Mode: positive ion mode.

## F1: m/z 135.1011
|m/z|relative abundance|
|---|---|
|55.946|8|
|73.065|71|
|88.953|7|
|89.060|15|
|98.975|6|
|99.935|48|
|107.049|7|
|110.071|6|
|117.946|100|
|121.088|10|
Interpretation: Composition C6H15O3+; not identified further. Much of the strong signal is not assigned to this ion. RT 1.2 min.

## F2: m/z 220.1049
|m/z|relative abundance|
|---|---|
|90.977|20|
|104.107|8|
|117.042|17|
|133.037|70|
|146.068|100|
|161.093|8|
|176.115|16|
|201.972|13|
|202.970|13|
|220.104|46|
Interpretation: Ion C9H15N3NaO2+, likely [M+Na]+ of C9H15N3O2; structure open. Class: Carboxylic acids and derivatives. Confidence 0.81. RT 1.2 min.
Possible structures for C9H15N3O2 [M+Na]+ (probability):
2-[ethyl(methyl)amino]-3-(1H-imidazol-5-yl)propanoic acid, CCN(C)C(Cc1cnc[nH]1)C(=O)O, p=0.33
Hercynine, C[N+](C)(C)C(Cc1cnc[nH]1)C(=O)[O-], p=0.10
something else, p=0.57
Fragment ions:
104.107: C5H14NO+
117.042: C5H6N2Na+
133.037: C5H6N2NaO+ (C4H9NO lost)
146.068: C6H9N3Na+ (C3H6O2 lost)
176.115: C8H15N3Na+ (CO2 lost)
220.104: precursor

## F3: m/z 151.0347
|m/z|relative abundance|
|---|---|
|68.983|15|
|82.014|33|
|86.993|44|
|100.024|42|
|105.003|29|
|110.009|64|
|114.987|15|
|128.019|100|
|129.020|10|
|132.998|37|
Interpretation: Reads as magnesium adduct ion (MgC5H7N2O2+). Confidence 0.79. RT 1.2 min.

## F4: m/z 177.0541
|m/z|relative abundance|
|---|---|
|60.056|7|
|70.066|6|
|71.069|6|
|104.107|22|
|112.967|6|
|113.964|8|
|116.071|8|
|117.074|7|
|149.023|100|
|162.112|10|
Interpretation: Ion C10H9O3+, likely [M+H]+ of C10H8O3; structure open. Confidence 0.81. RT 1.3 min.
Possible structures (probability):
Monoethyl phthalate, CCOC(=O)c1ccccc1C(=O)O as [M+H-H2O]+, p=0.14
1a-methyl-7aH-oxireno[2,3-b]chromen-7-one, CC12Oc3ccccc3C(=O)C1O2 as [M+H]+, p=0.10
4-(1,3-dioxol-2-yl)benzaldehyde, O=Cc1ccc(C2OC=CO2)cc1 as [M+H]+, p=0.09
something else, p=0.67
Fragment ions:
149.023: C8H5O3+ (C2H4 lost)

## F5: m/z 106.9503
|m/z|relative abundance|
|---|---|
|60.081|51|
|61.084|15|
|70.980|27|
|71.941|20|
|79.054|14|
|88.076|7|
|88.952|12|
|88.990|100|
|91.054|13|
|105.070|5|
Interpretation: Unassigned. RT 1.3 min.

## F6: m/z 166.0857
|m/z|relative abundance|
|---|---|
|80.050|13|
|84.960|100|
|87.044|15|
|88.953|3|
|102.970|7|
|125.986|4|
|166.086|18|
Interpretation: Composition C9H12NO2+; not identified further. This scan alone may not settle the call. Much of the strong signal is not assigned to this ion. RT 1.3 min.

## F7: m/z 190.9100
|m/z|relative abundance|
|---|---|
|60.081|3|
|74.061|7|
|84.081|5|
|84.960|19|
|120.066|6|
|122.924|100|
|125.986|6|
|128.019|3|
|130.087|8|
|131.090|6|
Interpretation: Likely inorganic or metal-containing ion. This scan alone may not settle the call. Confidence 0.64. RT 1.3 min.

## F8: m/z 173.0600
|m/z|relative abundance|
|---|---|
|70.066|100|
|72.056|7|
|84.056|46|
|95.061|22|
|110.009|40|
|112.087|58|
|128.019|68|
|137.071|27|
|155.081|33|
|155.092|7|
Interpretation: Low-mass fragments fit 112.087 C5H10N3+, 95.061 C5H7N2+, 70.066 C4H8N+. Possible markers: 70.066 (proline immonium). RT 1.3 min.

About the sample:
The study covers: Bacteria, Fungi
Mass spectrometer: Q Exactive Plus
Study design: Building material coupons (OSB, MDF, gypsum, mold-resistant gypsum) were naturally inoculated at three locations, then wetted or kept dry at high humidity and swabbed over 30 days. Metabolomics, amplicon sequencing and qPCR were used to follow microbial and metabolic succession.
This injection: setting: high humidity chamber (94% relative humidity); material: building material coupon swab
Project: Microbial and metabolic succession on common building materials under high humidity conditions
